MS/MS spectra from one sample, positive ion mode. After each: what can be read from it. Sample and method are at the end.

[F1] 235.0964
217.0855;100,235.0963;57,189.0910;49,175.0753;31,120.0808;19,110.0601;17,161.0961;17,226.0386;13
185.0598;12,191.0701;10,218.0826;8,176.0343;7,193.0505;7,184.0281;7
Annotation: Neutral losses: H2O to 217.0855, CH2O2 to 189.0910, C2H4O2 to 175.0753, C2H2O3 to 161.0961. Ranked ion formulas (unconfirmed): C13H15O4+ (59% of fragment height). Top candidate: [M+H]+ of C13H14O4. Under C13H15O4+: fragments: 217.0855 C13H13O3+, 193.0505 C10H9O4+, 191.0701 C11H11O3+, 189.0910 C12H13O2+, 185.0598 C12H9O2+, 175.0753 C11H11O2+, 161.0961 C11H13O+. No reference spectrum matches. Eluted at 76 s.

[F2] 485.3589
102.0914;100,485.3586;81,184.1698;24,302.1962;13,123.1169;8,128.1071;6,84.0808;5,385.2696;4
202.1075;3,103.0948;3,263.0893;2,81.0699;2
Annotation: Likely CC1(C)CC(OC(=O)CCC(=O)OC2CC(C)(C)N(CCO)C(C)(C)C2)CC(C)(C)N1CCO (C26H48N2O6, [M+H]+). Class: Piperidines. Estimated probability 0.72. Eluted at 75 s.
Peak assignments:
  m/z 84.0808 C5H10N+ tetrahydropyridinium (piperidine type)
  m/z 102.0914 C5H12NO+
  m/z 123.1169 C9H15+
  m/z 128.1071 C7H14NO+
  m/z 184.1698 C11H22NO+ (*C1CC(C)(C)N(CCO)C(C)(C)C1)
  m/z 302.1962 C15H28NO5+ (*OC(=O)CCC(=O)OC1CC(C)(C)N(CCO)C(C)(C)C1)
  m/z 485.3586 C26H49N2O6+ (precursor)
Possible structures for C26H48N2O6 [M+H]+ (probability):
  CC1(C)CC(OC(=O)CCC(=O)OC2CC(C)(C)N(CCO)C(C)(C)C2)CC(C)(C)N1CCO: 72%
  CCON1C(C)(C)CC(OC(=O)CCC(=O)OC2CC(C)(C)N(OCC)C(C)(C)C2)CC1(C)C: 4%
  not listed: 24%

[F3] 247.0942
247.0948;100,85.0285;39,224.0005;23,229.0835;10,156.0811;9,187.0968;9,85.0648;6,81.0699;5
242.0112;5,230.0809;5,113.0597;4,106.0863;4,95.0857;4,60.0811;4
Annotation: Likely formula C12H16O4 ([M+Na]+, ion C12H16NaO4+). This scan alone may not settle the call. Estimated probability 0.74. Eluted at 78 s.
Peak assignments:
  m/z 81.0699 C6H9+
  m/z 85.0285 C4H5O2+
  m/z 85.0648 C5H9O+
  m/z 95.0857 C7H11+
  m/z 113.0597 C6H9O2+
  m/z 187.0968 C9H15O4+ loss of C3HNa
  m/z 229.0835 C12H14NaO3+ loss of H2O
  m/z 247.0948 C12H16NaO4+ (precursor)

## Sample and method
Source: Alternaria
MS platform: Q Exactive
This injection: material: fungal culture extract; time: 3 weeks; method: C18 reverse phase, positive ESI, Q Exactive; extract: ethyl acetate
Project: Chemical and Genetic Fungal Diversity
